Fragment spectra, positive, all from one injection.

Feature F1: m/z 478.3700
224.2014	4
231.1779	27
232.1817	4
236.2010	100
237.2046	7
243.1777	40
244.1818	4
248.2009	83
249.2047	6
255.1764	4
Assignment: Tentative formulas, best first: C29H52NO2S+ (83% of fragment height). Retention time: 3.9 min.

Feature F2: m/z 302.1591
57.0704	18	C4H9+
81.0700	19	C6H9+
83.0493	41	C5H7O+
88.0758	36	C4H10NO+
95.0856	17	C7H11+
106.0863	21	C4H12NO2+
123.1168	100	C9H15+
157.1014	17	C12H13+
284.2002	32
302.1633	72	C14H24NO6+ precursor
Assignment: Tentative composition C14H24NO6+. A better scan would help confirm this. Retention time: 3.9 min.

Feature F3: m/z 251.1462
57.0704	12	C4H9+
135.0263	5	C8H7S+
149.0421	20	C9H9S+
151.0575	4	C9H11S+
163.0577	32	C10H11S+ (C5H12O lost)
177.0734	26	C11H13S+ (C4H10O lost)
191.0889	6	C12H15S+ (C3H8O lost)
195.1016	10
234.1442	4	C15H22S+•
251.1459	100	C15H23OS+ precursor
Assignment: C15H23OS+; most likely C15H22OS as [M+H]+. No structure assigned. Retention time: 3.9 min.

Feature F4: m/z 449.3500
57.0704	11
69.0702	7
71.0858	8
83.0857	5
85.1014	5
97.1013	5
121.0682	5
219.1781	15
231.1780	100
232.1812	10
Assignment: Low-mass fragments fit 97.1013 C7H13+, 85.1014 C6H13+, 83.0857 C6H11+, 71.0858 C5H11+, 69.0702 C5H9+, 57.0704 C4H9+. Retention time: 3.9 min.

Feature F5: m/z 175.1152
55.0547	5	C4H7+
57.0703	11	C4H9+
62.9903	7	CH3OS+
69.0702	41	C5H9+
77.0058	26	C2H5OS+ (C7H14 lost)
81.0700	6	C6H9+ (C3H10OS lost)
83.0856	17	C6H11+ (C3H8OS lost)
91.0213	7	C3H7OS+ (C6H12 lost)
151.9381	8
175.1151	100	C9H19OS+ precursor
Assignment: C9H19OS+; most likely C9H18OS as [M+H]+. No structure assigned. Retention time: 4.1 min.

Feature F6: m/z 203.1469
55.0547	13	C4H7+
56.9653	15
57.0704	10	C4H9+
69.0702	21	C5H9+
71.0858	10	C5H11+
77.0058	21	C2H5OS+
83.0857	19	C6H11+
95.0855	12	C7H11+
97.1012	21	C7H13+
203.1463	100	C11H23OS+ precursor
Assignment: C11H23OS+; most likely C11H22OS as [M+H]+. No structure assigned. Retention time: 3.9 min.

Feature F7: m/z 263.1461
55.0547	5	C4H7+
83.0857	6	C6H11+
151.0577	5	C9H11S+
161.0421	8	C10H9S+
163.0577	10	C10H11S+
175.0577	19	C11H11S+ (C5H12O lost)
177.0733	6	C11H13S+ (C5H10O lost)
189.0733	26	C12H13S+ (C4H10O lost)
203.0889	16	C13H15S+ (C3H8O lost)
263.1463	100	C16H23OS+ precursor
Assignment: C16H23OS+; most likely C16H22OS as [M+H]+. No structure assigned. Retention time: 3.9 min.
Ranked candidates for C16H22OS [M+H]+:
  CC1(C)CCCC2(C)c3ccccc3S(=O)CC12 (in silico) 11%
  something else 89%

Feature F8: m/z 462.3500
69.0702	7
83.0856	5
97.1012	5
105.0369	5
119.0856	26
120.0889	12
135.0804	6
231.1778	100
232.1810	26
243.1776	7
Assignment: Low-mass fragments fit 135.0804 C9H11O+, 119.0856 C9H11+, 69.0702 C5H9+. Retention time: 3.9 min.

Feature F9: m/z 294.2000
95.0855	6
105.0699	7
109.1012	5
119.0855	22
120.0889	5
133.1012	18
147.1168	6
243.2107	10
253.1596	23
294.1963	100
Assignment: Low-mass fragments fit 147.1168 C11H15+, 133.1012 C10H13+, 119.0855 C9H11+, 109.1012 C8H13+, 105.0699 C8H9+, 95.0855 C7H11+. Retention time: 4.1 min.

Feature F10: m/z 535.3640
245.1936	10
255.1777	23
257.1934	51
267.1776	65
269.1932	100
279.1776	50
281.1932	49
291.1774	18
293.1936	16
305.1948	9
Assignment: Unknown. Retention time: 4.1 min.

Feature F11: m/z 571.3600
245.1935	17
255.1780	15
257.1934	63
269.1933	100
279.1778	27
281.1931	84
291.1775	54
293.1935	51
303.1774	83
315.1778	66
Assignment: No confident match or formula. Retention time: 4.1 min.

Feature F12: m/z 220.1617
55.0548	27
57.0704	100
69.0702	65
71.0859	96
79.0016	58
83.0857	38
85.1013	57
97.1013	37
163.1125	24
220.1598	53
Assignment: No annotation. Retention time: 3.8 min.

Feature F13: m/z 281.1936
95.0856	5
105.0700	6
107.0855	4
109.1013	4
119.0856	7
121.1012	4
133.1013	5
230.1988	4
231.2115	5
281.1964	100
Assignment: Low-mass fragments fit 133.1013 C10H13+, 121.1012 C9H13+, 119.0856 C9H11+, 109.1013 C8H13+, 107.0855 C8H11+, 105.0700 C8H9+, 95.0856 C7H11+. Tentative formulas, best first: C17H29OS+ (86% of fragment height). Retention time: 3.9 min.

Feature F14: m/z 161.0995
55.0547	5	C4H7+
57.0704	6	C4H9+
62.9903	9	CH3OS+ (C7H14 lost)
69.0702	60	C5H9+ (C3H8OS lost)
77.0058	31	C2H5OS+ (C6H12 lost)
83.0857	4	C6H11+ (C2H6OS lost)
91.0213	9	C3H7OS+ (C5H10 lost)
109.1012	4	C8H13+ (H4OS lost)
111.1169	10	C8H15+ (H2OS lost)
161.0996	100	C8H17OS+ precursor
Assignment: C8H17OS+; most likely C8H16OS as [M+H]+. No structure assigned. Retention time: 3.9 min.
Ranked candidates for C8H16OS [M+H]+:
  1-sulfinyloctane, CCCCCCCC=S=O 22%
  3-butyl-1-oxido-2,3,4,5-tetrahydrothiophen-1-ium, CCCCC1CC[S+]([O-])C1 4%
  2,4,6-trimethylthiane 1-oxide, CC1CC(C)S(=O)C(C)C1 4%
  something else 70%

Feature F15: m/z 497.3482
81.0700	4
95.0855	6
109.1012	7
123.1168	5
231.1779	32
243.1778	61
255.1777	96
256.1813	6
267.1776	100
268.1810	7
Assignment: Low-mass fragments fit 123.1168 C9H15+, 109.1012 C8H13+, 95.0855 C7H11+. Retention time: 3.9 min.

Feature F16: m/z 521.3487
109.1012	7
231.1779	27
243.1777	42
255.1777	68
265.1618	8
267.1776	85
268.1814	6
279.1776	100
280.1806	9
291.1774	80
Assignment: Low-mass fragments fit 109.1012 C8H13+. Retention time: 4.0 min.

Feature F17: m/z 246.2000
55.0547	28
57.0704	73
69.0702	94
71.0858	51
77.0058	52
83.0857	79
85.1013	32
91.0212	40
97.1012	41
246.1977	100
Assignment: Low-mass fragments fit 97.1012 C7H13+, 85.1013 C6H13+, 83.0857 C6H11+, 71.0858 C5H11+, 69.0702 C5H9+, 57.0704 C4H9+, 55.0547 C4H7+. Tentative formulas, best first: C12H28N3S+ (66% of fragment height). Retention time: 4.1 min.

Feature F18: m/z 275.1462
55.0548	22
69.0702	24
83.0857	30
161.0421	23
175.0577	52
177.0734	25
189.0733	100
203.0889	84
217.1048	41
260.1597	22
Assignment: Low-mass fragments fit 83.0857 C6H11+, 69.0702 C5H9+, 55.0548 C4H7+. Tentative formulas, best first: C17H23OS+ (88% of fragment height). Retention time: 4.1 min.

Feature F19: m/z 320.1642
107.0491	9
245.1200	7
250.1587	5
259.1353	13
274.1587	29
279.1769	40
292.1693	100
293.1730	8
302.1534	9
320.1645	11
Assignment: Mass differences fit CO to 292.1693, CH2O2 to 274.1587. Low-mass fragments fit 107.0491 C7H7O+. Retention time: 4.0 min.

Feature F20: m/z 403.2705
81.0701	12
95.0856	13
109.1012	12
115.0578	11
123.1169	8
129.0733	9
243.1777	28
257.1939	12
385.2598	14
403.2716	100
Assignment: Mass differences fit H2O to 385.2598. Tentative formulas, best first: C22H43O2S2+ (95% of fragment height). If right, neutral C22H42O2S2, [M+H]+. Under C22H43O2S2+: fragment formulas: 385.2598 C22H41OS2+, 257.1939 C15H29OS+, 243.1777 C14H27OS+, 129.0733 C7H13S+, 123.1169 C9H15+, 115.0578 C6H11S+, 109.1012 C8H13+, 95.0856 C7H11+, 81.0701 C6H9+. Retention time: 4.0 min.

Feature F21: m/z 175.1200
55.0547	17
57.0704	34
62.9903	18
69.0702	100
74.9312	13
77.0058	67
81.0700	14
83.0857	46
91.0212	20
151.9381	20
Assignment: Low-mass fragments fit 83.0857 C6H11+, 81.0700 C6H9+, 69.0702 C5H9+, 57.0704 C4H9+, 55.0547 C4H7+. Retention time: 3.9 min.

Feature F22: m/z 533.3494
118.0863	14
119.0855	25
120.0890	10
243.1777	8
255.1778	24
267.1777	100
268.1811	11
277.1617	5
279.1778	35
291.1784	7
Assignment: Possibly a dimer of the ion at 267.1777. Low-mass fragments fit 119.0855 C9H11+, 118.0863 C5H12NO2+. Retention time: 3.9 min.

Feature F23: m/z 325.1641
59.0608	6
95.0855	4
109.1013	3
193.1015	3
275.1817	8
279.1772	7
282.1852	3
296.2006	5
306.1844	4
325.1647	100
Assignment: Low-mass fragments fit 109.1013 C8H13+, 95.0855 C7H11+, 59.0608 C2H7N2+. Retention time: 4.0 min.

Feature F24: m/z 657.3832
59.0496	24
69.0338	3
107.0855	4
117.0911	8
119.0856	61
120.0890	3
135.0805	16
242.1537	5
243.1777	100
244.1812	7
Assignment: Low-mass fragments fit 135.0805 C9H11O+, 119.0856 C9H11+, 117.0911 C6H13O2+, 59.0496 C3H7O+. Retention time: 3.9 min.

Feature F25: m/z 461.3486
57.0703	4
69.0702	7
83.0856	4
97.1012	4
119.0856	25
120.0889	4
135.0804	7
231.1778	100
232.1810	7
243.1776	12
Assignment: The ion is C26H45N4O3+. A better scan would help confirm this. Some main peaks are unassigned, so the spectrum may be mixed. Retention time: 3.9 min.

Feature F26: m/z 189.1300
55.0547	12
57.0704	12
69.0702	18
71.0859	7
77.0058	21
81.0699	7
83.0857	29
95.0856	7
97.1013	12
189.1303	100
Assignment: Low-mass fragments fit 97.1013 C7H13+, 83.0857 C6H11+, 71.0859 C5H11+, 69.0702 C5H9+, 57.0704 C4H9+, 55.0547 C4H7+. Retention time: 4.0 min.

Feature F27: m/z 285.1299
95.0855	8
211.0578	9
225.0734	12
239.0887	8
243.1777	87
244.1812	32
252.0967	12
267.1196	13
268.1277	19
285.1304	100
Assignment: Mass differences fit H2O to 267.1196. Low-mass fragments fit 95.0855 C7H11+. Retention time: 3.9 min.

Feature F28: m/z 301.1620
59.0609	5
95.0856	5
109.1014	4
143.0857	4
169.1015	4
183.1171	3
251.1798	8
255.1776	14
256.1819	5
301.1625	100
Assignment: Low-mass fragments fit 169.1015 C13H13+, 143.0857 C11H11+, 109.1014 C8H13+, 95.0856 C7H11+, 59.0609 C2H7N2+. Retention time: 3.8 min.

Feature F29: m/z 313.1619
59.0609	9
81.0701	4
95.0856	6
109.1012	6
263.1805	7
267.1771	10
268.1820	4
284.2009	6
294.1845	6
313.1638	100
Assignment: Tentative composition C14H26NaO6+. Another ion of the same compound would help confirm this. Retention time: 3.8 min.

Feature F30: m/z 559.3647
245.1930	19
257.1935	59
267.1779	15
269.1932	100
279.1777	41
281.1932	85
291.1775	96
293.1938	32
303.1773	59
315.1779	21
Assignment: No annotation. Retention time: 4.1 min.

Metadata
Source given for the study: environmental samples
Acquired on: Q Exactive
Preparation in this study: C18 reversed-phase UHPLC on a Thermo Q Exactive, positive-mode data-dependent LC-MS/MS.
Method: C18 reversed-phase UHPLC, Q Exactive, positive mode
Study: EMP 500 Metabolomics
